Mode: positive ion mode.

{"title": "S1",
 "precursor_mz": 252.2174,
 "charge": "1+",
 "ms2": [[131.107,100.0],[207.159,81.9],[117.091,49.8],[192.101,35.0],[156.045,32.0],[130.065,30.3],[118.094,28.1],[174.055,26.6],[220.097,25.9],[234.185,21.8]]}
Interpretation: Likely formula C12H26O4 ([M+NH4]+, ion C12H30NO4+). RT = 4.5 min

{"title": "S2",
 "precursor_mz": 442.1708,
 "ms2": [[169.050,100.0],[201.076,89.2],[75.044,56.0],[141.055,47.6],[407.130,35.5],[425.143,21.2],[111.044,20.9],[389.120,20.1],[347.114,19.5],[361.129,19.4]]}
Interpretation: Best ion formula, uncertain: C20H28NO10+. Estimated probability 0.64. RT = 4.3 min.
Fragment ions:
  m/z 75.044 C3H7O2+
  m/z 111.044 C6H7O2+
  m/z 141.055 C7H9O3+
  m/z 169.050 C8H9O4+
  m/z 201.076 C9H13O5+
  m/z 347.114 C18H19O7+ loss of C2H9NO3
  m/z 361.129 C19H21O7+ loss of CH7NO3
  m/z 425.143 C20H25O10+ loss of NH3

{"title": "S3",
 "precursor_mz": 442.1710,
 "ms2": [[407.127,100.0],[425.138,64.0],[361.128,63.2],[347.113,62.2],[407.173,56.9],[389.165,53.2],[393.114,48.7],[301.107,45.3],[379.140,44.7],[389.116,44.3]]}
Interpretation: The ion is C20H28NO10+. Estimated probability 0.98. RT = 4.8 min.
Fragment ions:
  m/z 301.107 C17H17O5+
  m/z 347.113 C18H19O7+ loss of C2H9NO3
  m/z 361.128 C19H21O7+ loss of CH7NO3
  m/z 379.140 C19H23O8+ loss of CH5NO2

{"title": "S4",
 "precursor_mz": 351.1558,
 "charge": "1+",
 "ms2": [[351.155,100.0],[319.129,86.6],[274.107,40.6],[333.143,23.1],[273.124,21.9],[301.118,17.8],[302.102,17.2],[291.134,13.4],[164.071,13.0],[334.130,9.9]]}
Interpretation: Best ion formula, uncertain: C17H23N2O6+. This scan alone may not settle the call. Estimated probability 0.71. RT = 3.9 min.
Fragment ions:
  m/z 164.071 C9H10NO2+
  m/z 273.124 C15H17N2O3+ loss of C2H6O3
  m/z 274.107 C15H16NO4+ loss of C2H7NO2
  m/z 291.134 C15H19N2O4+ loss of C2H4O2
  m/z 301.118 C16H17N2O4+ loss of CH6O2
  m/z 302.102 C16H16NO5+ loss of CH7NO
  m/z 319.129 C16H19N2O5+ loss of CH4O
  m/z 334.130 C17H20NO6+ loss of NH3
  m/z 351.155 C17H23N2O6+ (precursor)

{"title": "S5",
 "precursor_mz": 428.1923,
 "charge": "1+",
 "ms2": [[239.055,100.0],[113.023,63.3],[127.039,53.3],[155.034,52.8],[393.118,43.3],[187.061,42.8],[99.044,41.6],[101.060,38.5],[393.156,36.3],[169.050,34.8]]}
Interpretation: Best ion formula, uncertain: C20H30NO9+. Estimated probability 0.57. RT = 4.2 min.
Fragment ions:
  m/z 99.044 C5H7O2+
  m/z 101.060 C5H9O2+
  m/z 113.023 C5H5O3+
  m/z 127.039 C6H7O3+
  m/z 155.034 C7H7O4+
  m/z 169.050 C8H9O4+
  m/z 187.061 C8H11O5+
  m/z 239.055 C11H11O6+
Chance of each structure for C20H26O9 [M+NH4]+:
  Bruceine D, CC1=CC(=O)C(O)C2(C)C1CC1OC(=O)C(O)C3(O)C4(C)OCC13C2C(O)C4O: 0.15
  13,21-dihydroeurycomanone, CC1=CC(=O)C(O)C2(C)C1CC1OC(=O)C(O)C3(O)C(C)C(O)C4(O)OCC13C42: 0.03
  something else: 0.82

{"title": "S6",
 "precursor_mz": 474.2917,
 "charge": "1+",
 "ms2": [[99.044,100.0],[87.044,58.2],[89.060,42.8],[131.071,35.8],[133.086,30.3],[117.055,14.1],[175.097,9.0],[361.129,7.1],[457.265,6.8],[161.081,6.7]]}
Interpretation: Tentatively COC(=O)CCOCCOCCOCCOCCOCCOCCOCCOCCO or a related isomer (C20H40O11, [M+NH4]+). Estimated probability 0.51. RT = 4.9 min.
Fragment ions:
  m/z 87.044 C4H7O2+
  m/z 89.060 C4H9O2+
  m/z 99.044 C5H7O2+
  m/z 117.055 C5H9O3+
  m/z 131.071 C6H11O3+
  m/z 133.086 C6H13O3+
  m/z 161.081 C7H13O4+
  m/z 175.097 C8H15O4+
  m/z 457.265 C20H41O11+ loss of NH3
Chance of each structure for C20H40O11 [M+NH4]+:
  COC(=O)CCOCCOCCOCCOCCOCCOCCOCCOCCO: 0.16
  something else: 0.84

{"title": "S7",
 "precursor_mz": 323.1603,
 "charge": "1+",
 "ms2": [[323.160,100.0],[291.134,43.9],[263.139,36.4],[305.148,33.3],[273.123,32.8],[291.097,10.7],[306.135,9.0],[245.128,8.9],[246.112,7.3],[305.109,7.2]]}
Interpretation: Best ion formula, uncertain: C16H23N2O5+. Estimated probability 0.81. RT = 3.9 min.
Fragment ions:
  m/z 245.128 C14H17N2O2+ loss of C2H6O3
  m/z 246.112 C14H16NO3+ loss of C2H7NO2
  m/z 263.139 C14H19N2O3+ loss of C2H4O2
  m/z 273.123 C15H17N2O3+ loss of CH6O2
  m/z 291.134 C15H19N2O4+ loss of CH4O
  m/z 306.135 C16H20NO5+ loss of NH3
  m/z 323.160 C16H23N2O5+ (precursor)

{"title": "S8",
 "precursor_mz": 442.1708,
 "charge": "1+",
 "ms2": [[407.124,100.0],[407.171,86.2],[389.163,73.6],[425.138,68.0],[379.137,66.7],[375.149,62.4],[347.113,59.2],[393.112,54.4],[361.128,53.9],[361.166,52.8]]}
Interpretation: Likely formula C20H24O10 ([M+NH4]+, ion C20H28NO10+). Estimated probability 0.94. RT = 5.2 min.
Fragment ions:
  m/z 347.113 C18H19O7+ loss of C2H9NO3
  m/z 361.128 C19H21O7+ loss of CH7NO3

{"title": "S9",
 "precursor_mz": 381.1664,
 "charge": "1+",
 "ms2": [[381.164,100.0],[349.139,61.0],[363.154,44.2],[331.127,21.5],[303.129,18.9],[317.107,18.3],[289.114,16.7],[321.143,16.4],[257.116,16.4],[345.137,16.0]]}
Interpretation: Likely formula C18H24N2O7 ([M+H]+, ion C18H25N2O7+). This scan alone may not settle the call. Estimated probability 0.91. RT = 4.0 min.
Fragment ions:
  m/z 349.139 C17H21N2O6+ loss of CH4O
  m/z 363.154 C18H23N2O6+ loss of H2O
  m/z 381.164 C18H25N2O7+ (precursor)

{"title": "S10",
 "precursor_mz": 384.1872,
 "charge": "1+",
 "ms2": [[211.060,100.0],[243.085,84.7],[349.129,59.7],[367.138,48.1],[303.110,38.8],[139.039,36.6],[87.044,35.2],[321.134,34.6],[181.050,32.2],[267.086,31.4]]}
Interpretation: Small ions: 139.039 C7H7O3+, 87.044 C4H7O2+. RT = 4.8 min

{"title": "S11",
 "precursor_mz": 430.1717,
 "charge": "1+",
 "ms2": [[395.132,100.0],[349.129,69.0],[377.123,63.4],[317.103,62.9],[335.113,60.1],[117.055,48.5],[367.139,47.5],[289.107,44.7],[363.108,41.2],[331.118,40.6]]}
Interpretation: Likely formula C19H24O10 ([M+NH4]+, ion C19H28NO10+). Estimated probability 0.97. RT = 4.4 min.
Fragment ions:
  m/z 117.055 C5H9O3+
  m/z 289.107 C16H17O5+
  m/z 317.103 C17H17O6+
  m/z 331.118 C18H19O6+ loss of CH9NO4
  m/z 335.113 C17H19O7+ loss of C2H9NO3
  m/z 349.129 C18H21O7+ loss of CH7NO3
  m/z 363.108 C18H19O8+ loss of CH9NO2
  m/z 367.139 C18H23O8+ loss of CH5NO2
  m/z 377.123 C19H21O8+ loss of 2 H2O + NH3

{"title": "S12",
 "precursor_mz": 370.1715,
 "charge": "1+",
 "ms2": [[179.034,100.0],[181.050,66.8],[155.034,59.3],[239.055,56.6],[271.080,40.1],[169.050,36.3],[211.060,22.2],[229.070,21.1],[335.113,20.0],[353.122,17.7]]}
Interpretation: Likely formula C14H24O10 ([M+NH4]+, ion C14H28NO10+). This scan alone may not settle the call. Estimated probability 0.85. RT = 3.9 min.
Fragment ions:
  m/z 155.034 C7H7O4+
  m/z 169.050 C8H9O4+
  m/z 179.034 C9H7O4+
  m/z 181.050 C9H9O4+
  m/z 239.055 C11H11O6+

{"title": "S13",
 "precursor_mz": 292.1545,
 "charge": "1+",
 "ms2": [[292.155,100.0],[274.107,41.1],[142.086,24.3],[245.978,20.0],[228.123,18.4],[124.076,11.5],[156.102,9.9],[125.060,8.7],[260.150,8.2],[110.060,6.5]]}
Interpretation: Best ion formula, uncertain: C16H22NO4+. Estimated probability 0.52. RT = 3.9 min.
Fragment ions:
  m/z 110.060 C6H8NO+
  m/z 124.076 C7H10NO+
  m/z 125.060 C7H9O2+
  m/z 142.086 C7H12NO2+
  m/z 156.102 C8H14NO2+
  m/z 228.123 C11H18NO4+ loss of C5H4
  m/z 292.155 C16H22NO4+ (precursor)

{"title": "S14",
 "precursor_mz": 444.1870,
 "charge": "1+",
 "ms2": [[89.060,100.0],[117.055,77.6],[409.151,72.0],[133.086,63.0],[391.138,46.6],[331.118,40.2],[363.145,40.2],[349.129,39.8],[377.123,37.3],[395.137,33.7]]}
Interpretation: Likely formula C20H26O10 ([M+NH4]+, ion C20H30NO10+). This scan alone may not settle the call. Estimated probability 0.93. RT = 4.9 min.
Fragment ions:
  m/z 89.060 C4H9O2+
  m/z 117.055 C5H9O3+
  m/z 133.086 C6H13O3+
  m/z 331.118 C18H19O6+
  m/z 349.129 C18H21O7+ loss of C2H9NO3
  m/z 363.145 C19H23O7+ loss of CH7NO3
  m/z 377.123 C19H21O8+ loss of CH9NO2
  m/z 391.138 C20H23O8+ loss of 2 H2O + NH3
  m/z 409.151 C20H25O9+ loss of H2O + NH3

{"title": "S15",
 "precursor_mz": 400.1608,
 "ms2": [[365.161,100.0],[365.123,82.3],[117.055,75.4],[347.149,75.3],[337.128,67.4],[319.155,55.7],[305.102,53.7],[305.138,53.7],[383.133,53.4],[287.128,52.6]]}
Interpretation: The ion is C18H26NO9+. Estimated probability 0.97. RT = 5.1 min.
Fragment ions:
  m/z 117.055 C5H9O3+
  m/z 287.128 C17H19O4+
  m/z 305.102 C16H17O6+ loss of C2H9NO3
  m/z 305.138 C17H21O5+ loss of CH5NO4
  m/z 337.128 C17H21O7+ loss of CH5NO2
  m/z 365.123 C18H21O8+ loss of H2O + NH3
  m/z 383.133 C18H23O9+ loss of NH3

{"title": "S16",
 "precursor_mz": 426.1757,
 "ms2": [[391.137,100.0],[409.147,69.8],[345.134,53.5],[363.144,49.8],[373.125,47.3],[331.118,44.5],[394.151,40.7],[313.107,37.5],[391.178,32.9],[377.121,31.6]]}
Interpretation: The ion is C20H28NO9+. Estimated probability 1.00. RT = 5.1 min.
Fragment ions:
  m/z 313.107 C18H17O5+
  m/z 331.118 C18H19O6+ loss of C2H9NO3
  m/z 345.134 C19H21O6+ loss of CH7NO3
  m/z 363.144 C19H23O7+ loss of CH5NO2
  m/z 394.151 C19H24NO8+ loss of CH4O

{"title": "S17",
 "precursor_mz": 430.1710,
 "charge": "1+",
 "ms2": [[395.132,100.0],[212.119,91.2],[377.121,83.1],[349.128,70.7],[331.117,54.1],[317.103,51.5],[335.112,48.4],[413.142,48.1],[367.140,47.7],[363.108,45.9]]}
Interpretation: Likely formula C19H24O10 ([M+NH4]+, ion C19H28NO10+). Estimated probability 0.94. RT = 4.1 min.
Fragment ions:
  m/z 317.103 C17H17O6+
  m/z 331.117 C18H19O6+ loss of CH9NO4
  m/z 335.112 C17H19O7+ loss of C2H9NO3
  m/z 349.128 C18H21O7+ loss of CH7NO3
  m/z 363.108 C18H19O8+ loss of CH9NO2
  m/z 367.140 C18H23O8+ loss of CH5NO2

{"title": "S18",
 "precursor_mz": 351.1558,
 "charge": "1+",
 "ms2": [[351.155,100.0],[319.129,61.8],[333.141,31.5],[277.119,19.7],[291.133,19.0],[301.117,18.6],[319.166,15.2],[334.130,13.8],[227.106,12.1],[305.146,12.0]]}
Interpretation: Losses from the precursor: NH3 to 334.130, CH4O to 319.129. RT = 4.0 min

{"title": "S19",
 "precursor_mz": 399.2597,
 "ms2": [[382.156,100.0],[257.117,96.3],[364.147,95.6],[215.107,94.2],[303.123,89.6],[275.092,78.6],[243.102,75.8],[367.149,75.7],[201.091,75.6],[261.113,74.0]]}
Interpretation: Best ion formula, uncertain: C18H39O9+. This scan alone may not settle the call. Some main peaks are unassigned, so the spectrum may be mixed. RT = 4.8 min

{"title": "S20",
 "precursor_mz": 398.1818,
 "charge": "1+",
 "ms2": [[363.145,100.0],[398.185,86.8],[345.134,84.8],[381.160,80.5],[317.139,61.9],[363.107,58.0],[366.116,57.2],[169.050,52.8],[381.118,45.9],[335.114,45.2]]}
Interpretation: Losses from the precursor: H2O + NH3 to 363.145. RT = 4.2 min

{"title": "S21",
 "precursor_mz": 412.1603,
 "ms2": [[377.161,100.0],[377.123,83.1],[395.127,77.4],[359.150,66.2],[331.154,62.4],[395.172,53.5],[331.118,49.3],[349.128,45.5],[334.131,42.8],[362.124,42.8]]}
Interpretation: The ion is C19H26NO9+. Estimated probability 0.94. RT = 4.7 min.
Fragment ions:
  m/z 331.118 C18H19O6+ loss of CH7NO3
  m/z 349.128 C18H21O7+ loss of CH5NO2
  m/z 362.124 C18H20NO7+ loss of CH6O2
  m/z 377.123 C19H21O8+ loss of H2O + NH3

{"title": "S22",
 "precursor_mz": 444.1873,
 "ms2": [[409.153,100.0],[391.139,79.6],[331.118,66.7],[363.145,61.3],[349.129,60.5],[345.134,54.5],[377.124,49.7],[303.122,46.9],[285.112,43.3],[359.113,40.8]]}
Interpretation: Likely formula C20H26O10 ([M+NH4]+, ion C20H30NO10+). Estimated probability 0.95. RT = 4.5 min.
Fragment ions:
  m/z 285.112 C17H17O4+
  m/z 303.122 C17H19O5+
  m/z 331.118 C18H19O6+
  m/z 345.134 C19H21O6+ loss of CH9NO4
  m/z 349.129 C18H21O7+ loss of C2H9NO3
  m/z 359.113 C19H19O7+ loss of CH11NO3
  m/z 363.145 C19H23O7+ loss of CH7NO3
  m/z 377.124 C19H21O8+ loss of CH9NO2
  m/z 391.139 C20H23O8+ loss of 2 H2O + NH3

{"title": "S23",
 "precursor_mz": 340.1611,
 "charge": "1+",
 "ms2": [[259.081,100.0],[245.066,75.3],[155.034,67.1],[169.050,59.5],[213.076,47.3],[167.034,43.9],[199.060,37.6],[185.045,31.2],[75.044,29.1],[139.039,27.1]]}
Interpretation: Likely formula C13H22O9 ([M+NH4]+, ion C13H26NO9+). Estimated probability 0.85. RT = 4.4 min.
Fragment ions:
  m/z 75.044 C3H7O2+
  m/z 139.039 C7H7O3+
  m/z 155.034 C7H7O4+
  m/z 167.034 C8H7O4+
  m/z 169.050 C8H9O4+
  m/z 185.045 C8H9O5+
  m/z 213.076 C10H13O5+
  m/z 245.066 C10H13O7+ loss of C3H13NO2
  m/z 259.081 C11H15O7+ loss of C2H11NO2

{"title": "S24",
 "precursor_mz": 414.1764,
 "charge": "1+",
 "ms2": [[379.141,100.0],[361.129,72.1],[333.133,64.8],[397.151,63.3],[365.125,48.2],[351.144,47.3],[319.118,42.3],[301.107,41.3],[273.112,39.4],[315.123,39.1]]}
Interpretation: The ion is C19H28NO9+. Estimated probability 1.00. RT = 4.5 min.
Fragment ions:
  m/z 273.112 C16H17O4+
  m/z 301.107 C17H17O5+
  m/z 315.123 C18H19O5+ loss of CH9NO4
  m/z 319.118 C17H19O6+ loss of C2H9NO3
  m/z 333.133 C18H21O6+ loss of CH7NO3
  m/z 351.144 C18H23O7+ loss of CH5NO2
  m/z 361.129 C19H21O7+ loss of 2 H2O + NH3

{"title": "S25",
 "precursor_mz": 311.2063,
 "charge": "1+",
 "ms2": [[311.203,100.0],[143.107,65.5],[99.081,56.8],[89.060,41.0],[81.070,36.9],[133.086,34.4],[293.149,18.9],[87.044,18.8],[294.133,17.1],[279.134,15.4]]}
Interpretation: Tentative formulas, best first: C14H31O7+ (64% of fragment height). Small ions: 133.086 C6H13O3+, 99.081 C6H11O+, 89.060 C4H9O2+, 87.044 C4H7O2+, 81.070 C6H9+. RT = 4.2 min

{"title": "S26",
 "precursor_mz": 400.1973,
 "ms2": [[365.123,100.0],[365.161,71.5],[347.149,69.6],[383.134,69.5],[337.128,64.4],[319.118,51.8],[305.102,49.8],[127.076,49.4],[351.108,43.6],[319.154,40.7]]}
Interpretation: Losses from the precursor: H2O + NH3 to 365.161. Small ions: 127.076 C7H11O2+. RT = 4.8 min

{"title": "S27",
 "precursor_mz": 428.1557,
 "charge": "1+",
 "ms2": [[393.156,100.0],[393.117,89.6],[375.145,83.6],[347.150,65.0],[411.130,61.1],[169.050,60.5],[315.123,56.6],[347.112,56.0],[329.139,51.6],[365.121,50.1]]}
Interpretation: Likely formula C19H22O10 ([M+NH4]+, ion C19H26NO10+). Estimated probability 0.93. RT = 4.4 min.
Fragment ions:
  m/z 169.050 C8H9O4+
  m/z 315.123 C18H19O5+
  m/z 347.112 C18H19O7+ loss of CH7NO3
  m/z 393.117 C19H21O9+ loss of H2O + NH3
  m/z 411.130 C19H23O10+ loss of NH3

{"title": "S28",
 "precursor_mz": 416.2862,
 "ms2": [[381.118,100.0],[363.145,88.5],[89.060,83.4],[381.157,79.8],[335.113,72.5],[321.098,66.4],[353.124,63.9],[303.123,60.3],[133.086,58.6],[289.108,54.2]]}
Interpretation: The ion is C18H42NO9+. This scan alone may not settle the call. Some main peaks are unassigned, so the spectrum may be mixed. RT = 4.4 min

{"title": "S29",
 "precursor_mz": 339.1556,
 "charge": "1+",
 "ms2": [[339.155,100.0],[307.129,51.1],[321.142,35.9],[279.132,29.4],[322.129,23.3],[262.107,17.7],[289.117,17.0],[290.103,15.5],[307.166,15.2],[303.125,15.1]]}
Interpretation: Best ion formula, uncertain: C16H23N2O6+. Estimated probability 0.65. RT = 4.1 min.
Fragment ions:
  m/z 262.107 C14H16NO4+ loss of C2H7NO2
  m/z 289.117 C15H17N2O4+ loss of CH6O2
  m/z 290.103 C15H16NO5+ loss of CH7NO
  m/z 307.129 C15H19N2O5+ loss of CH4O
  m/z 322.129 C16H20NO6+ loss of NH3
  m/z 339.155 C16H23N2O6+ (precursor)

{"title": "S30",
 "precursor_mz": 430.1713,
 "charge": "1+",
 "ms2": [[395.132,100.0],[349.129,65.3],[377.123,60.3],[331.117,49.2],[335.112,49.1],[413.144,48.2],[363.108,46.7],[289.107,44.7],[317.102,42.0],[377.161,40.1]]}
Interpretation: Likely formula C19H24O10 ([M+NH4]+, ion C19H28NO10+). Estimated probability 0.94. RT = 4.3 min.
Fragment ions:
  m/z 289.107 C16H17O5+
  m/z 317.102 C17H17O6+
  m/z 331.117 C18H19O6+ loss of CH9NO4
  m/z 335.112 C17H19O7+ loss of C2H9NO3
  m/z 349.129 C18H21O7+ loss of CH7NO3
  m/z 363.108 C18H19O8+ loss of CH9NO2
  m/z 377.123 C19H21O8+ loss of 2 H2O + NH3
  m/z 413.144 C19H25O10+ loss of NH3

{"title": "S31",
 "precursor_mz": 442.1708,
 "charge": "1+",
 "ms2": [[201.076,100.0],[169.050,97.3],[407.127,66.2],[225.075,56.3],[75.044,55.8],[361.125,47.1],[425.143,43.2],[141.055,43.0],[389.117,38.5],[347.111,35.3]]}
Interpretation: Best ion formula, uncertain: C20H28NO10+. Estimated probability 0.64. RT = 4.6 min.
Fragment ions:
  m/z 75.044 C3H7O2+
  m/z 141.055 C7H9O3+
  m/z 169.050 C8H9O4+
  m/z 201.076 C9H13O5+
  m/z 225.075 C11H13O5+

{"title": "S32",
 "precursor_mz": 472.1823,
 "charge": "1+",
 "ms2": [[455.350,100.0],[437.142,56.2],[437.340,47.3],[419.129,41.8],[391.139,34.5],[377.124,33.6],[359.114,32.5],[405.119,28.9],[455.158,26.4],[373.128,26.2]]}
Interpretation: Likely formula C21H26O11 ([M+NH4]+, ion C21H30NO11+). Estimated probability 0.95. RT = 4.4 min.
Fragment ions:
  m/z 359.114 C19H19O7+
  m/z 373.128 C20H21O7+ loss of CH9NO4
  m/z 377.124 C19H21O8+ loss of C2H9NO3
  m/z 391.139 C20H23O8+ loss of CH7NO3
  m/z 405.119 C20H21O9+ loss of CH9NO2

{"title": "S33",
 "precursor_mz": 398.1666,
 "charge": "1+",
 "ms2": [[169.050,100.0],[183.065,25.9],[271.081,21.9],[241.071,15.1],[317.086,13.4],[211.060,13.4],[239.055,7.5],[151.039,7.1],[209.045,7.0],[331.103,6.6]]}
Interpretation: Likely formula C15H24O11 ([M+NH4]+, ion C15H28NO11+). Estimated probability 0.87. RT = 4.6 min.
Fragment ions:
  m/z 151.039 C8H7O3+
  m/z 169.050 C8H9O4+
  m/z 183.065 C9H11O4+
  m/z 209.045 C10H9O5+
  m/z 211.060 C10H11O5+
  m/z 271.081 C12H15O7+
  m/z 317.086 C13H17O9+ loss of C2H11NO2
  m/z 331.103 C14H19O9+ loss of CH9NO2

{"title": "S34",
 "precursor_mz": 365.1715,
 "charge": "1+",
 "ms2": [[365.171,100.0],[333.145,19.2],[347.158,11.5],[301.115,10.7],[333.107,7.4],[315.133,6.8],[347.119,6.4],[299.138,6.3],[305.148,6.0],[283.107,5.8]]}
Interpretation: Best ion formula, uncertain: C18H25N2O6+. RT = 4.3 min

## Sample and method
Organism listed for the study: Coral reef
Material: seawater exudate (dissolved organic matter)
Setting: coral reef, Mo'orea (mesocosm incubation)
Study: IIN - Coral Reef Metabolites Moorea
Tags: GNPS, iin, coral reef, Moorea
